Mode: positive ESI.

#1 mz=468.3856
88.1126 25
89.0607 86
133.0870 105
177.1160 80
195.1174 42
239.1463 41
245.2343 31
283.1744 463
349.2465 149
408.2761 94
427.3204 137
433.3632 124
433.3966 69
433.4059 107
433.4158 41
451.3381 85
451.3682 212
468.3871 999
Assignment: By mass alone: 133.0870 C6H13O3+, 89.0607 C4H9O2+, 88.1126 C5H14N+. Commonly read as 133.0870 (polyethylene glycol unit), 89.0607 (polyethylene glycol unit), though other structures fit. Formula: undetermined. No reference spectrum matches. RT = 3.4 min

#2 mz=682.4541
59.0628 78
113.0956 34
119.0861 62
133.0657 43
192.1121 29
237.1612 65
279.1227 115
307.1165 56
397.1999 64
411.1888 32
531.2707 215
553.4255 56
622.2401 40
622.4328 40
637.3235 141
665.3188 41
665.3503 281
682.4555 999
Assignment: Losses from the precursor: C2H4O2 to 622.4328. By mass alone: 119.0861 C9H11+. Formula: undetermined. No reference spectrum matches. RT = 3.4 min

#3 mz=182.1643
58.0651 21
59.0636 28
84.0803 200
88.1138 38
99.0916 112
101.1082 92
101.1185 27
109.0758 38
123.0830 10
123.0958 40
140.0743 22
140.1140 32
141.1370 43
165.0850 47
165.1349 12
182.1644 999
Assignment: C10H20N3+; most likely C10H19N3 as [M+H]+. No structure assigned. (p = 0.76). RT = 3.6 min.
Annotated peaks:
- 182.1644 = C10H20N3+ precursor
- 109.0758 = C6H9N2+
- 101.1082 = C5H13N2+
- 99.0916 = C5H11N2+
- 84.0803 = C5H10N+
- 58.0651 = C3H8N+

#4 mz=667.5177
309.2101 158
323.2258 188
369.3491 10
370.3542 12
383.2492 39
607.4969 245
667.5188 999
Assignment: Losses from the precursor: C2H4O2 to 607.4969. Candidate ion formulas, none certain: C45H67N2O2+ (score 0.12, explains 100%). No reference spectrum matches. RT = 3.2 min

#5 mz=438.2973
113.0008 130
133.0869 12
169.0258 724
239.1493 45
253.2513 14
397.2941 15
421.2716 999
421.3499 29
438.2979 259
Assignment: Losses from the precursor: NH3 to 421.2716. Candidate ion formulas, none certain: C21H45NO6P+ (score 0.85, explains 90%). If C21H45NO6P+: assigned ions: 421.2716 C21H42O6P+, 169.0258 C4H10O5P+, 113.0008 CH6O4P+. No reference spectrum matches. RT = 3.3 min

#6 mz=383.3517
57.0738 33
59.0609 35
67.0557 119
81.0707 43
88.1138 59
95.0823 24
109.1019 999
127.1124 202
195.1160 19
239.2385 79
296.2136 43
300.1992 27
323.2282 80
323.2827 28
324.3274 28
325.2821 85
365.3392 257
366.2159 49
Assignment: Candidate ion formulas, none certain: C24H47O3+ (score 0.92, explains 35%). If C24H47O3+: peaks explained: 239.2385 C16H31O+, 127.1124 C8H15O+, 109.1019 C8H13+, 81.0707 C6H9+. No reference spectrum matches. RT = 3.6 min

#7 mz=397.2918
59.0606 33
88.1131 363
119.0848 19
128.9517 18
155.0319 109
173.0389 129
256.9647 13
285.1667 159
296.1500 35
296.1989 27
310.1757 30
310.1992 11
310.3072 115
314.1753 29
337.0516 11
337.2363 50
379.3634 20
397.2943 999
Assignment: By mass alone: 88.1131 C5H14N+, 59.0606 C2H7N2+. Formula: undetermined. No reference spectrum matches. RT = 3.7 min

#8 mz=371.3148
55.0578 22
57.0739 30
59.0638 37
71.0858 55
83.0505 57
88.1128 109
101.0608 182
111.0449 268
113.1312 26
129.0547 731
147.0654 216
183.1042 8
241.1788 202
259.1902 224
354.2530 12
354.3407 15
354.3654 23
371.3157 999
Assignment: Composition C22H43O4+; not identified further. A better scan would help confirm this. (p = 0.97). RT = 3.3 min.
Annotated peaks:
- 371.3157 = C22H43O4+ precursor
- 259.1902 = C14H27O4+
- 147.0654 = C6H11O4+
- 129.0547 = C6H9O3+
- 111.0449 = C6H7O2+
- 101.0608 = C5H9O2+
- 71.0858 = C5H11+

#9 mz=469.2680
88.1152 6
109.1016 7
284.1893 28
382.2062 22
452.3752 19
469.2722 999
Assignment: Ion formula probably C27H37N2O5+. (p = 0.51). RT = 3.7 min.
Annotated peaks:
- 469.2722 = C27H37N2O5+ precursor
- 382.2062 = C26H26N2O+•
- 284.1893 = C18H24N2O+•
- 109.1016 = C8H13+

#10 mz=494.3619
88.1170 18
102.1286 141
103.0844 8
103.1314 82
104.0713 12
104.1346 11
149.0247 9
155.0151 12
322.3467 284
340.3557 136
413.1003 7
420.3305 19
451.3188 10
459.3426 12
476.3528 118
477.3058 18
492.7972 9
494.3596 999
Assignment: A weak lead: LPE O-20:1, C25H52NO6P, [M+H]+. A better scan would help confirm this. (p = 0.64). RT = 3.8 min.
Annotated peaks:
- 494.3596 = C25H53NO6P+ precursor
- 476.3528 = C25H51NO5P+
- 322.3467 = C22H44N+
- 104.0713 = C4H10NO2+
- 102.1286 = C6H16N+

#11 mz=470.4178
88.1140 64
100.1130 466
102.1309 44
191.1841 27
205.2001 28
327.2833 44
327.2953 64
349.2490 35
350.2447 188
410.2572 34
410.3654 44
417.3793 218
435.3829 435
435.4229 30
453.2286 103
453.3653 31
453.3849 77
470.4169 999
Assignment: Losses from the precursor: H2O + NH3 to 435.3829. By mass alone: 100.1130 C6H14N+. Formula: undetermined. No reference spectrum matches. RT = 3.4 min

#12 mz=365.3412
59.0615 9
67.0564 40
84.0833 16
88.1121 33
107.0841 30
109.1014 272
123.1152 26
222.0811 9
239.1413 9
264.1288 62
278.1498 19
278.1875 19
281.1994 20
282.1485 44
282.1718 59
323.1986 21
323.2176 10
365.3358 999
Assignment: By mass alone: 109.1014 C8H13+, 88.1121 C5H14N+. Formula: undetermined. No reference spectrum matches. RT = 3.6 min

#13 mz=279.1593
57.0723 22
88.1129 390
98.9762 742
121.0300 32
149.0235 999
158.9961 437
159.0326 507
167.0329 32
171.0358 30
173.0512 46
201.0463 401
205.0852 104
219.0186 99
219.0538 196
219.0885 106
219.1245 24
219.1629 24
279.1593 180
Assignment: Reads as calcium adduct ion (CaC10H27N2O4+). (p = 0.73). RT = 3.4 min

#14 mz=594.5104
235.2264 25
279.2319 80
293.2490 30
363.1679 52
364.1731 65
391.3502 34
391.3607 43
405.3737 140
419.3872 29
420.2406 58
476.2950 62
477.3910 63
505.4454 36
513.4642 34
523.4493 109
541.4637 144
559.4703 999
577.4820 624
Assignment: C36H68NO5+; most likely C36H64O5 as [M+NH4]+. No structure assigned. (p = 0.85). RT = 3.2 min.
Annotated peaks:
- 577.4820 = C36H65O5+
- 559.4703 = C36H63O4+
- 541.4637 = C36H61O3+
- 523.4493 = C36H59O2+
- 405.3737 = C27H49O2+
- 279.2319 = C18H31O2+

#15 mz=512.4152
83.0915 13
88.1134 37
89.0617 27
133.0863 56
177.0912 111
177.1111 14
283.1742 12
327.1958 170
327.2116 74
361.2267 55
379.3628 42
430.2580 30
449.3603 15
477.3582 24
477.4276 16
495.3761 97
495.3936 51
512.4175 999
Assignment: C26H58NO8+; most likely C26H54O8 as [M+NH4]+. No structure assigned. RT = 3.7 min

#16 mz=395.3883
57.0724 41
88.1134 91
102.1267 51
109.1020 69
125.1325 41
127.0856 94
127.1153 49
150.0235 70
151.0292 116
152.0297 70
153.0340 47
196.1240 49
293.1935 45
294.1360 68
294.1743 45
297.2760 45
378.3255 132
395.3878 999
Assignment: Composition C26H51O2+; not identified further. A better scan would help confirm this. RT = 3.7 min

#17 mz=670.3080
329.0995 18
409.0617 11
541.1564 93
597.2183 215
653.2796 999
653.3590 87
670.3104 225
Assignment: Candidate ion formulas, none certain: C32H48NO14+ (score 0.39, explains 81%). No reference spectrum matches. RT = 3.7 min

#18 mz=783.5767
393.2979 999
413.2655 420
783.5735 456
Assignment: C46H80NaO8+; most likely C46H80O8 as [M+Na]+. No structure assigned. (p = 0.83). RT = 3.3 min.
Annotated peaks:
- 783.5735 = C46H80NaO8+ precursor
- 413.2655 = C24H38NaO4+
- 393.2979 = C22H42NaO4+

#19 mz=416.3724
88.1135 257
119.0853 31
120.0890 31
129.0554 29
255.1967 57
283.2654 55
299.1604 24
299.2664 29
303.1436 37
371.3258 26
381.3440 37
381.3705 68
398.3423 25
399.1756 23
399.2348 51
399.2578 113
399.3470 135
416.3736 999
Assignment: Ion formula probably C24H50NO4+. RT = 3.3 min

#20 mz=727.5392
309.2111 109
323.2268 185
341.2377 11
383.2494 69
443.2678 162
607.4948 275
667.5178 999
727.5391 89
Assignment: Losses from the precursor: C2H4O2 to 667.5178. Candidate ion formulas, none certain: C38H81O8P2+ (score 0.32, explains 100%); C40H76N2O7P+ (score 0.13, explains 100%). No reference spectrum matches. RT = 3.2 min

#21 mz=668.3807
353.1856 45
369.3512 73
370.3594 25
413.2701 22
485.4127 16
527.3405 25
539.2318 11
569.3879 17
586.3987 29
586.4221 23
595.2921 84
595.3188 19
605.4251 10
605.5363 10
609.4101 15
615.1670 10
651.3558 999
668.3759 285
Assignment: Losses from the precursor: NH3 to 651.3558. Candidate ion formulas, none certain: C33H61NNaO7P2+ (score 0.14, explains 88%). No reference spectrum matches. RT = 3.7 min

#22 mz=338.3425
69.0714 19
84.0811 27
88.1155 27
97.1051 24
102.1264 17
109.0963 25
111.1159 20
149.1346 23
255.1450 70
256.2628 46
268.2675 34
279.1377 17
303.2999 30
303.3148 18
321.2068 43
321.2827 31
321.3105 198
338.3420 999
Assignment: C22H44NO+; most likely C22H43NO as [M+H]+. No structure assigned. RT = 3.7 min

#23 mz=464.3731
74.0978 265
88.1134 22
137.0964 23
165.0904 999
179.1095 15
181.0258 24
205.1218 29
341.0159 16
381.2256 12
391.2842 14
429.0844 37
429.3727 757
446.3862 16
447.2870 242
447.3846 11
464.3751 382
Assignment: Ion formula probably C28H50NO4+. A better scan would help confirm this. RT = 3.6 min

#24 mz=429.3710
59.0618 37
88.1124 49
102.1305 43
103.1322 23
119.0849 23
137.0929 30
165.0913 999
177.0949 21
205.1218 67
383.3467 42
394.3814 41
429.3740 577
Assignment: Composition C29H49O2+; not identified further. A better scan would help confirm this. (p = 0.93). RT = 3.6 min.
Annotated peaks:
- 429.3740 = C29H49O2+ precursor
- 205.1218 = C13H17O2+
- 165.0913 = C10H13O2+

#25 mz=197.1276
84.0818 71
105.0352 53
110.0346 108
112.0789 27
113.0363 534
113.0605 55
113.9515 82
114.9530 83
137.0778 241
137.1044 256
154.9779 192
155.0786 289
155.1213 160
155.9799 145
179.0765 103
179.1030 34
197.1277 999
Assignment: Ion formula probably C10H17N2O2+. A better scan would help confirm this. RT = 3.7 min

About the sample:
Organism or sample type: Homo sapiens
Material: plasma
Treatment: rest
Method: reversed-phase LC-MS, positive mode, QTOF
Clinical group: healthy control
Dataset: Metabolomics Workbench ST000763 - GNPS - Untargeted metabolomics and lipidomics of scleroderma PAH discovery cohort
